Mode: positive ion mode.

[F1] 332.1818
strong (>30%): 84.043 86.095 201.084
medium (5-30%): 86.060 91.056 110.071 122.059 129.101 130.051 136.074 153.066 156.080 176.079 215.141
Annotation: Best ion formula, uncertain: C14H26N3O6+. Retention time: 83 s.

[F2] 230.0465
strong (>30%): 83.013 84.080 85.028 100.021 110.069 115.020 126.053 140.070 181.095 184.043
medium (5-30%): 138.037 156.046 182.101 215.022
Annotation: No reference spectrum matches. No confident formula. Neutral losses: C2H2O3 to 156.046. Fragments with one fitting formula: 85.028 C4H5O2+, 84.080 C5H10N+, 83.013 C4H3O2+. Possible markers: 84.080 (lysine or pipecolate immonium). Retention time: 84 s.

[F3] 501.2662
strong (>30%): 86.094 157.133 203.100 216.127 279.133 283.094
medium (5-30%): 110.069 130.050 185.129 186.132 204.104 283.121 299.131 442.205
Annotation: Ion C21H37N6O8+, likely [M+H]+ of C21H36N6O8; structure open. This scan alone may not settle the call. Estimated probability 0.91. Retention time: 84 s.
Assigned peaks: 130.050: C5H8NO3+; 157.133: C8H17N2O+; 185.129: C9H17N2O2+; 216.127: C13H16N2O+•; 279.133: C14H19N2O4+; 283.094: C12H15N2O6+; 299.131: C7H19N6O7+; 442.205: C19H30N4O8+•
Ranked candidates for C21H36N6O8 [M+H]+: CC(C)CC(NC(=O)C(C)N)C(=O)NC(CC(N)=O)C(=O)N1CCCC1C(=O)NC(CO)C(=O)O (in silico), p=0.06; CCC(C)C(NC(=O)C(C)N)C(=O)NC(CC(N)=O)C(=O)N1CCCC1C(=O)NC(CO)C(=O)O (in silico), p=0.04; not listed, p=0.90

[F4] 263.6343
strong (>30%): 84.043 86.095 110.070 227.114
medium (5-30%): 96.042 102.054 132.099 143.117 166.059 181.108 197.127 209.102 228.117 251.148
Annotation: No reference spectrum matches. No confident formula. Retention time: 85 s.

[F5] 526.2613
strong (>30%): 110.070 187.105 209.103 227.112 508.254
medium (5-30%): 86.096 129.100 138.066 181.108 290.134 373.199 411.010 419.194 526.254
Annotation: Ion C22H36N7O8+, likely [M+H]+ of C22H35N7O8; structure open. Class: Polypeptides. This scan alone may not settle the call. Estimated probability 0.89. Retention time: 85 s.
Assigned peaks: 86.096: C5H12N+; 138.066: C6H8N3O+; 181.108: C8H13N4O+; 209.103: C9H13N4O2+; 227.112: C8H19O7+; 290.134: C11H20N3O6+; 373.199: C18H25N6O3+; 419.194: C20H27N4O6+; 508.254: C22H34N7O7+
Ranked candidates for C22H35N7O8 [M+H]+: CCC(C)C(NC(=O)CNC(=O)C(N)CCC(=O)O)C(=O)NC(Cc1cnc[nH]1)C(=O)NC(C)C(=O)O (in silico), p=0.11; CC(C)CC(NC(=O)CNC(=O)C(N)CCC(=O)O)C(=O)NC(Cc1cnc[nH]1)C(=O)NC(C)C(=O)O, p=0.06; not listed, p=0.83

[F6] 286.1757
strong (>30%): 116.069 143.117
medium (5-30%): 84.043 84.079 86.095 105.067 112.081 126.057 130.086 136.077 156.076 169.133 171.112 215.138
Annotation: The ion is C13H24N3O4+. This scan alone may not settle the call. Retention time: 86 s.

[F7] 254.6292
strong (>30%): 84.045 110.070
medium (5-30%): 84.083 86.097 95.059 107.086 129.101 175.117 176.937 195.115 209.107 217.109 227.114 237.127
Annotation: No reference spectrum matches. No confident formula. Retention time: 87 s.

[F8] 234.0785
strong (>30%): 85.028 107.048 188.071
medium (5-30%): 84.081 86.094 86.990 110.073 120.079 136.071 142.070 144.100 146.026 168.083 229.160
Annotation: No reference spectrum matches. No confident formula. Fragments with one fitting formula: 85.028 C4H5O2+, 84.081 C5H10N+. Possible markers: 84.081 (lysine or pipecolate immonium). Retention time: 87 s.

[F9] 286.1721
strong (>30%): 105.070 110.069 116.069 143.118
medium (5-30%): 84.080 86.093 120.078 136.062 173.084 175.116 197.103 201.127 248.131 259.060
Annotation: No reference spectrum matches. No confident formula. Fragments with one fitting formula: 143.118 C7H15N2O+, 84.080 C5H10N+. Possible markers: 84.080 (lysine or pipecolate immonium). Retention time: 87 s.

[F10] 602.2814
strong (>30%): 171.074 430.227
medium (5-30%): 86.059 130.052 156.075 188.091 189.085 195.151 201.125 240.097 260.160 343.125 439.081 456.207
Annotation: Best ion formula, uncertain: C24H40N7O11+. This scan alone may not settle the call. Estimated probability 0.57. Retention time: 88 s.
Assigned peaks: 130.052: C8H6N2+•; 171.074: C5H9N5O2+•; 188.091: C8H14NO4+; 201.125: C12H15N3+•; 240.097: C10H14N3O4+

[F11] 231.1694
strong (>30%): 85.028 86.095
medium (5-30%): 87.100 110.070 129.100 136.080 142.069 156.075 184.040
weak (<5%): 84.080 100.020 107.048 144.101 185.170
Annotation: The ion is C11H23N2O3+. This scan alone may not settle the call. Retention time: 88 s.

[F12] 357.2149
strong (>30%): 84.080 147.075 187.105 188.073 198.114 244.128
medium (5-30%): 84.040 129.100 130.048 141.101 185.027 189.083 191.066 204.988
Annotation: Best ion formula, uncertain: C16H29N4O5+. This scan alone may not settle the call. Retention time: 89 s.

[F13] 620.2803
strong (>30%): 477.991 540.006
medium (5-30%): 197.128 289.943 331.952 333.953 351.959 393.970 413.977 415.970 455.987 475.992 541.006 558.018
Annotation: Best ion formula, uncertain: C25H42N5O13+. This scan alone may not settle the call. Some main peaks are unassigned, so the spectrum may be mixed. Retention time: 89 s.

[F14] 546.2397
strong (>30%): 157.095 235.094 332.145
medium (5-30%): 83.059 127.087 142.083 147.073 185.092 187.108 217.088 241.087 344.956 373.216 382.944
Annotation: Best ion formula, uncertain: C22H36N5O11+. This scan alone may not settle the call. Estimated probability 0.78. Retention time: 90 s.
Assigned peaks: 83.059: C4H7N2+; 127.087: C6H11N2O+; 185.092: C8H13N2O3+; 187.108: C8H15N2O3+; 217.088: C16H11N+•; 235.094: C8H15N2O6+; 241.087: C15H13O3+; 332.145: C13H22N3O7+

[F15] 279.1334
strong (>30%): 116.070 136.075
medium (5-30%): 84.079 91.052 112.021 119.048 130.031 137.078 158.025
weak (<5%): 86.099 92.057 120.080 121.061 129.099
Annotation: Ion C14H19N2O4+, likely [M+H]+ of C14H18N2O4; structure open. This scan alone may not settle the call. Estimated probability 0.84. Retention time: 92 s.
Assigned peaks: 116.070: C5H10NO2+; 136.075: C8H10NO+

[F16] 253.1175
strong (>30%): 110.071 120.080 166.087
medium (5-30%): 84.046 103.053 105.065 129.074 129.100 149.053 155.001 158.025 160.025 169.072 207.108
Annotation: Best ion formula, uncertain: C12H17N2O4+. Estimated probability 0.51. Retention time: 96 s.
Assigned peaks: 105.065: C3H9N2O2+; 120.080: C8H10N+; 166.087: C9H12NO2+
Ranked candidates for C12H16N2O4 [M+H]+: Ser-phe, NC(CO)C(=O)NC(Cc1ccccc1)C(=O)O, p=0.06; H-Phe-Ser-OH, NC(Cc1ccccc1)C(=O)NC(CO)C(=O)O, p=0.04; not listed, p=0.90

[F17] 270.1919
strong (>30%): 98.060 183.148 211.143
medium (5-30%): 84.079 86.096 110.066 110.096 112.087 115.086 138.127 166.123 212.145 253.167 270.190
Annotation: Tentatively cyclo(L-Leu-Arg), CC(C)CC1NC(=O)C(CCCNC(=N)N)NC1=O or a related isomer (C12H23N5O2, [M+H]+). Estimated probability 0.52. Retention time: 98 s.
Assigned peaks: 86.096: C5H12N+; 98.060: C5H8NO+; 110.096: C7H12N+; 112.087: C5H10N3+; 115.086: C5H11N2O+; 138.127: C9H16N+; 166.123: C10H16NO+; 211.143: C9H17N5O+•; 253.167: C12H21N4O2+; 270.190: precursor
Ranked candidates for C12H23N5O2 [M+H]+: cyclo(L-Leu-Arg), CC(C)CC1NC(=O)C(CCCNC(=N)N)NC1=O, p=0.44; CCC(C)C1NC(=O)C(CCCNC(=N)N)NC1=O (in silico), p=0.07; not listed, p=0.49

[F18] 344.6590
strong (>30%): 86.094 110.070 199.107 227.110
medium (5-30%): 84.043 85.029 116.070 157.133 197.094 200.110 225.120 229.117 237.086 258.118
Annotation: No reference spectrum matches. No confident formula. Fragments with one fitting formula: 116.070 C5H10NO2+, 85.029 C4H5O2+. Retention time: 98 s.

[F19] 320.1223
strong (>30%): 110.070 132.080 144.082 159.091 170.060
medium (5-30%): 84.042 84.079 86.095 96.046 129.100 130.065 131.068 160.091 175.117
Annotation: The ion is C15H18N3O5+. This scan alone may not settle the call. Retention time: 99 s.

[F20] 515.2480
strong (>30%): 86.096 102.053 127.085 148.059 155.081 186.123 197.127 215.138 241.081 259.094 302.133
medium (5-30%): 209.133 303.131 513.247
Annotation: Best ion formula, uncertain: C21H35N6O9+. Estimated probability 0.53. Retention time: 100 s.
Assigned peaks: 86.096: C5H12N+; 155.081: C7H11N2O2+; 186.123: C8H16N3O2+; 209.133: C16H17+; 215.138: C10H19N2O3+; 259.094: C11H11N6O2+; 302.133: C12H20N3O6+; 303.131: C11H19N4O6+

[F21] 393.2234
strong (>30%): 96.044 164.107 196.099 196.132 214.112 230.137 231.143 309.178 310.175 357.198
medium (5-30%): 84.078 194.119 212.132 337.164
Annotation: Best ion formula, uncertain: C17H33N2O8+. This scan alone may not settle the call. Retention time: 101 s.

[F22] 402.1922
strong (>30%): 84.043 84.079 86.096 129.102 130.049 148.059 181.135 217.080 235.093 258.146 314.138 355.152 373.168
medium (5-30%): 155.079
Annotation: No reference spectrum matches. No confident formula. Fragments with one fitting formula: 130.049 C5H8NO3+, 86.096 C5H12N+. Possible markers: 86.096 (leucine or isoleucine immonium). Retention time: 101 s.

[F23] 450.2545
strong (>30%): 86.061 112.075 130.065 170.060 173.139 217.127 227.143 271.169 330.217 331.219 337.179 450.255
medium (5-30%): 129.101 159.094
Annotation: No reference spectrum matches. No confident formula. Fragments with one fitting formula: 173.139 C7H17N4O+, 130.065 C9H8N+, 86.061 C4H8NO+. Possible markers: 130.065 (indole methylene). Retention time: 103 s.

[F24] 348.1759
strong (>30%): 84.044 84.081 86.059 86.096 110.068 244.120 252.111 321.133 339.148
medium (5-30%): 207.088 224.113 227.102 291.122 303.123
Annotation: Best ion formula, uncertain: C14H26N3O7+. This scan alone may not settle the call. Retention time: 103 s.

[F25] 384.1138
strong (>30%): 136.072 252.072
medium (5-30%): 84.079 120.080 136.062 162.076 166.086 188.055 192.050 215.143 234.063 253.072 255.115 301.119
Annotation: Tentatively S-N6-succinyladenosine, O=C(O)CC(Nc1ncnc2c1ncn2C1OC(CO)C(O)C1O)C(=O)O (C14H17N5O8, [M+H]+). Estimated probability 0.65. Retention time: 103 s.
Assigned peaks: 136.062: C5H6N5+; 136.072: C3H10N3O3+; 166.086: C9H12NO2+; 188.055: C7H10NO5+; 192.050: C6H10NO6+
Ranked candidates for C14H17N5O8 [M+H]+: S-N6-succinyladenosine, O=C(O)CC(Nc1ncnc2c1ncn2C1OC(CO)C(O)C1O)C(=O)O, p=0.65; not listed, p=0.35

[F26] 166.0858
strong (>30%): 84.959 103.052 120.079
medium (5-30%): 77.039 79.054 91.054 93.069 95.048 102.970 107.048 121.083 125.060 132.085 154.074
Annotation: The ion is C9H12NO2+. This scan alone may not settle the call. Some main peaks are unassigned, so the spectrum may be mixed. Retention time: 104 s.

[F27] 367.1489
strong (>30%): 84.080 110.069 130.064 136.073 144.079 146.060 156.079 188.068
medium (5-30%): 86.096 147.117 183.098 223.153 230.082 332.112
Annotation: Tentatively 1-beta-D-Glucopyranosyl-L-tryptophan, NC(Cc1cn(C2OC(CO)C(O)C(O)C2O)c2ccccc12)C(=O)O or a related isomer (C17H22N2O7, [M+H]+). This scan alone may not settle the call. Estimated probability 0.59. Retention time: 105 s.
Assigned peaks: 84.080: C5H10N+; 86.096: C5H12N+; 146.060: C9H8NO+; 147.117: C11H15+; 183.098: C5H15N2O5+; 230.082: C13H12NO3+; 332.112: C17H18NO6+
Ranked candidates for C17H22N2O7 [M+H]+: 1-beta-D-Glucopyranosyl-L-tryptophan, NC(Cc1cn(C2OC(CO)C(O)C(O)C2O)c2ccccc12)C(=O)O, p=0.40; not listed, p=0.60

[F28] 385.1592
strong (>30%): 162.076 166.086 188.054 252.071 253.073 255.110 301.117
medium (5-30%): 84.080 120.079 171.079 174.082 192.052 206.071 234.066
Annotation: Ion C17H25N2O8+, likely [M+H]+ of C17H24N2O8; structure open. Class: Carboxylic acids and derivatives. This scan alone may not settle the call. Estimated probability 0.85. Retention time: 105 s.
Assigned peaks: 162.076: C6H12NO4+; 166.086: C9H12NO2+; 188.054: C7H10NO5+; 252.071: C8H14NO8+; 255.110: C12H17NO5+•; 301.117: C16H17N2O4+
Ranked candidates for C17H24N2O8 [M+H]+: O=C(CNCC(=O)C(O)C(O)C(O)CO)NC(Cc1ccccc1)C(=O)O (in silico), p=0.06; O=C(CNCC1(O)OC(CO)C(O)C1O)NC(Cc1ccccc1)C(=O)O (in silico), p=0.05; not listed, p=0.89

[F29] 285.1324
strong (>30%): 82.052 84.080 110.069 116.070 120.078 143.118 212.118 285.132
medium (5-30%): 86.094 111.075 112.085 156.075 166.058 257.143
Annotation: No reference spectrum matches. No confident formula. Neutral losses: C8H13NO5 to 82.052. Fragments with one fitting formula: 143.118 C7H15N2O+, 84.080 C5H10N+. Possible markers: 84.080 (lysine or pipecolate immonium). Retention time: 107 s.

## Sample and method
Source given for the study: multiple bacteria species
Mass spectrometer: maXis
Extract: methanol
Material: bacterial culture
Method: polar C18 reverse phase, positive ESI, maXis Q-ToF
Time: 72 h anaerobic incubation
Medium: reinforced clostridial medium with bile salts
Strain: Veillonella sp. 3_1_44
Dataset: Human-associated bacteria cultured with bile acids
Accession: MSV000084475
